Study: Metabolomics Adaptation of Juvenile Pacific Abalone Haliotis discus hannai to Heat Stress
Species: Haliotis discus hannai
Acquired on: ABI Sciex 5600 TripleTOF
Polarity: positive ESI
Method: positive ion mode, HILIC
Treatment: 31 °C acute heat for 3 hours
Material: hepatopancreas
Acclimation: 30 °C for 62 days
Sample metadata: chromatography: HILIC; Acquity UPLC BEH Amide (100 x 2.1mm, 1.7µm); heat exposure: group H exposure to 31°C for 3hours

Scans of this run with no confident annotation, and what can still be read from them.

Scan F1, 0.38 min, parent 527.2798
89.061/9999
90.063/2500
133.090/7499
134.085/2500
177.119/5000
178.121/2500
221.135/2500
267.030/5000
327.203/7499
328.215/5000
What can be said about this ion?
Tentative composition C23H39N6O8+. The call may need more than this one scan. The spectrum may be mixed.
Annotated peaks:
  89.061 = C4H9O2+
  221.135 = C17H17+

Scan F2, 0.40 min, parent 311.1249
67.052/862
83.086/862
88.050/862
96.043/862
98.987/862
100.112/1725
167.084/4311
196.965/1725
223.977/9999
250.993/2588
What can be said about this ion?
Tentative composition C14H19N2O6+. The call may need more than this one scan. Some main peaks are unassigned, so the spectrum may be mixed.

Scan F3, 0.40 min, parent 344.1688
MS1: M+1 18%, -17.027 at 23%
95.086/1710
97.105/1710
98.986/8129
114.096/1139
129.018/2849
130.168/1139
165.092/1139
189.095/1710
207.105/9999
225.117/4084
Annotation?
Tentative composition C16H26NO7+.
Annotated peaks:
  95.086 = C7H11+
  129.018 = C5H5O4+
  165.092 = C10H13O2+
  207.105 = C12H15O3+

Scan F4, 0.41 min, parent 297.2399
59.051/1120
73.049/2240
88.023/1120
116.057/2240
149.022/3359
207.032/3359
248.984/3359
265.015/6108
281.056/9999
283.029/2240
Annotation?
Fragments with one fitting formula: 59.051 C3H7O+.

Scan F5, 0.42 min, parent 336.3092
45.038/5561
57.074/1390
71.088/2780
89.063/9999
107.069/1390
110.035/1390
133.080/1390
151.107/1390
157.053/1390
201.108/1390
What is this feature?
Unknown.

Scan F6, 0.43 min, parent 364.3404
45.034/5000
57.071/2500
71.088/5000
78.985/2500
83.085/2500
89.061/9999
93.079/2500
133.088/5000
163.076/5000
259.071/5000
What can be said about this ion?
Fragments with one fitting formula: 89.061 C4H9O2+, 57.071 C4H9+, 45.034 C2H5O+. Often a marker: 89.061 (polyethylene glycol unit); isomers are possible.

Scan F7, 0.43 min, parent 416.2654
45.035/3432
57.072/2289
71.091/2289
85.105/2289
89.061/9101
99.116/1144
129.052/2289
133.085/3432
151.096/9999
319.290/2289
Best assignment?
Fragments with one fitting formula: 89.061 C4H9O2+, 45.035 C2H5O+. Often a marker: 89.061 (polyethylene glycol unit); isomers are possible.

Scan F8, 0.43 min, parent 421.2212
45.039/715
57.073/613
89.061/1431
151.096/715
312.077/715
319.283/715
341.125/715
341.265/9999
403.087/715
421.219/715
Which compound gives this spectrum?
Fragments with one fitting formula: 89.061 C4H9O2+.

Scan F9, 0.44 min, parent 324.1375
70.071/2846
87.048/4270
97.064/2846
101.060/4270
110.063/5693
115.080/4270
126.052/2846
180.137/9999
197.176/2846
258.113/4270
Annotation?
No confident match or formula.

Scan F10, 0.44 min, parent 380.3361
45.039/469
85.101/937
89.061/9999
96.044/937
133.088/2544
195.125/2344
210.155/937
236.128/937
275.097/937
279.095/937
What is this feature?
Tentatively 3,6,9,12-Tetraoxatetracosan-1-ol, CCCCCCCCCCCCOCCOCCOCCOCCO or a related isomer (C20H42O5, [M+NH4]+).
Possible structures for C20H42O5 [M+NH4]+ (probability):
  3,6,9,12-Tetraoxatetracosan-1-ol, CCCCCCCCCCCCOCCOCCOCCOCCO 53%
  other 47%
Annotated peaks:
  85.101 = C6H13+
  195.125 = C8H19O5+

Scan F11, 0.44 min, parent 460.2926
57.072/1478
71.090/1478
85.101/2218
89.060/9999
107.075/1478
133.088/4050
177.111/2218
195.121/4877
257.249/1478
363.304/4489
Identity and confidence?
Fragments with one fitting formula: 89.060 C4H9O2+, 85.101 C6H13+. Often a marker: 89.060 (polyethylene glycol unit); isomers are possible.

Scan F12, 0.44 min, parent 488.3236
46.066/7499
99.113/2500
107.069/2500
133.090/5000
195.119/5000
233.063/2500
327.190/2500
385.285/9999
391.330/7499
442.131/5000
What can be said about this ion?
Fragments with one fitting formula: 46.066 C2H8N+.

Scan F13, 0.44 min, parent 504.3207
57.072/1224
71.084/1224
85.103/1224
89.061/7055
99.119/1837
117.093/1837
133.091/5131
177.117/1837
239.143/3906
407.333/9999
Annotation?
Fragments with one fitting formula: 117.093 C6H13O2+, 99.119 C7H15+, 89.061 C4H9O2+, 85.103 C6H13+. Often a marker: 89.061 (polyethylene glycol unit); isomers are possible.

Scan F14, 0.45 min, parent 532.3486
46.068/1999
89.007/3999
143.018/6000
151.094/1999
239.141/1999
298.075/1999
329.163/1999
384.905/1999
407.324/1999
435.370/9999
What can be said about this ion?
Not annotated.

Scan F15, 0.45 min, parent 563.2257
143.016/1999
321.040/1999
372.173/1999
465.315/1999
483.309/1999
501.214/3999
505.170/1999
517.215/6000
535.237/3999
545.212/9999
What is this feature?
Formula candidates: C28H34ClF2N4O4+, score 0.20. Mass differences fit CO to 535.237.

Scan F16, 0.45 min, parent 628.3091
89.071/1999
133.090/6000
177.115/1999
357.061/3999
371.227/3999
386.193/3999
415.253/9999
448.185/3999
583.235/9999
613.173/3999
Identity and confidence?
Fragments with one fitting formula: 89.071 C3H9N2O+.

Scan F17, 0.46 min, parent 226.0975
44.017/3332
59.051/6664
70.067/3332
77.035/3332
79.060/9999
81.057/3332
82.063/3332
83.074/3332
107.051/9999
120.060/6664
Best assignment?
Tentative composition C13H12N3O+. Some main peaks are unassigned, so the spectrum may be mixed.

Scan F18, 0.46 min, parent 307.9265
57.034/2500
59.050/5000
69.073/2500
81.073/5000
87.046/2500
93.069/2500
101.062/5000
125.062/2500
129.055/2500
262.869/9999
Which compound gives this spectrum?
Fragments with one fitting formula: 59.050 C3H7O+, 57.034 C3H5O+.

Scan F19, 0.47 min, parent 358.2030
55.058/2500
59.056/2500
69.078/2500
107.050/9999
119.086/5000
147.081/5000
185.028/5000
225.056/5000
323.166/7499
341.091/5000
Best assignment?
Not annotated.

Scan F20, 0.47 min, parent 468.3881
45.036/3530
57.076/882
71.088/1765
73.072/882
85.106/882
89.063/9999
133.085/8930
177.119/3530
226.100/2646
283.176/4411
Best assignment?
Not annotated.

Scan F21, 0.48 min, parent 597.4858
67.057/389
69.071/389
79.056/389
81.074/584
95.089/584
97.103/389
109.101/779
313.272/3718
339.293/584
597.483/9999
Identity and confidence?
Fragments with one fitting formula: 97.103 C7H13+, 79.056 C6H7+, 69.071 C5H9+.

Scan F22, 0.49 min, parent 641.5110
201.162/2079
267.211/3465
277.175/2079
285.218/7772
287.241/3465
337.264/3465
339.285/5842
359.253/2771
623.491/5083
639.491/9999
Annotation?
No confident match or formula.

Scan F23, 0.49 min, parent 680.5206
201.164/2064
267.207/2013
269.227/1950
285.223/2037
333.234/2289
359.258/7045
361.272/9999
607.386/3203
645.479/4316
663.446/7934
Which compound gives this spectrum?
Ion formula C43H70NO5+; adduct and structure open.

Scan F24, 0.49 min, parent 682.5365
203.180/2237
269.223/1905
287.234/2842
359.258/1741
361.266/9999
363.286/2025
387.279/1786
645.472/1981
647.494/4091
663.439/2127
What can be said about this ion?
Tentative composition C43H70NO5+. What was isolated is the M+2 isotope of that ion.

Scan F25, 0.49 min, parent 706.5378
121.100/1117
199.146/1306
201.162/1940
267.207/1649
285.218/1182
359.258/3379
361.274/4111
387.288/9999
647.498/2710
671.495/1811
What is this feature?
Tentative composition C45H72NO5+.

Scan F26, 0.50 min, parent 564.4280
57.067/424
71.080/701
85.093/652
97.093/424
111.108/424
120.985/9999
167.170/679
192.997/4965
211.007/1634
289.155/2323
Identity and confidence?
Formula candidates: C30H62NO6S+, score 0.31.

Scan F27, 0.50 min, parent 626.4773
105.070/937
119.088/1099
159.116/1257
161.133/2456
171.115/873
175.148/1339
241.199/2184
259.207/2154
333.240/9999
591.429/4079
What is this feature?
Tentative composition C39H64NO5+.

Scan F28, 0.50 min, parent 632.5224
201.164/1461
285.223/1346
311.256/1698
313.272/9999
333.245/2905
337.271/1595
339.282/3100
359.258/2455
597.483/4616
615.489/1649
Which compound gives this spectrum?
Ion formula C39H70NO5+; adduct and structure open.

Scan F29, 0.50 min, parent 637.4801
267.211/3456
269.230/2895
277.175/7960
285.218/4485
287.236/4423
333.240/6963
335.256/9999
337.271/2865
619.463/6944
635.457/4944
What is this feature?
Tentative composition C39H66NaO5+.
Annotated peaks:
  269.230 = C20H29+
  287.236 = C18H32NaO+
  333.240 = C19H34NaO3+
  335.256 = C19H36NaO3+
  337.271 = C19H38NaO3+

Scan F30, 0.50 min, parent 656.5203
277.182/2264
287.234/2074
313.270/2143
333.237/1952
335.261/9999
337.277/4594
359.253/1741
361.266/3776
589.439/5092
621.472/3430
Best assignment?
Tentative composition C41H70NO5+.

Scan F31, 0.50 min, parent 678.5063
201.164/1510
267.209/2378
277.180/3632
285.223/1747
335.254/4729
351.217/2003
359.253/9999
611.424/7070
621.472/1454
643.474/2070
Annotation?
Tentative composition C41H69NNaO5+. Another ion of the same compound would help confirm this.

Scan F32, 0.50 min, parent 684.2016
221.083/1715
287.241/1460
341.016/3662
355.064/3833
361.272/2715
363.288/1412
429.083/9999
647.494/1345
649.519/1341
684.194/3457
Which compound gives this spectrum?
No annotation.

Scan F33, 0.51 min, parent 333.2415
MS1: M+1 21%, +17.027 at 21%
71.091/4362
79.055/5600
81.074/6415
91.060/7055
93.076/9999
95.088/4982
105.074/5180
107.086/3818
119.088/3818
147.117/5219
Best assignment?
Tentative composition C21H33O3+. Some main peaks are unassigned, so the spectrum may be mixed.

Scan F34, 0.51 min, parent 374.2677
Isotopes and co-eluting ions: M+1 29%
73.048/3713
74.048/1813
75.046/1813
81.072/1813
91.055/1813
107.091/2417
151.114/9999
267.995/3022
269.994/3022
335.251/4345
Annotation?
Tentative composition C23H36NO3+.
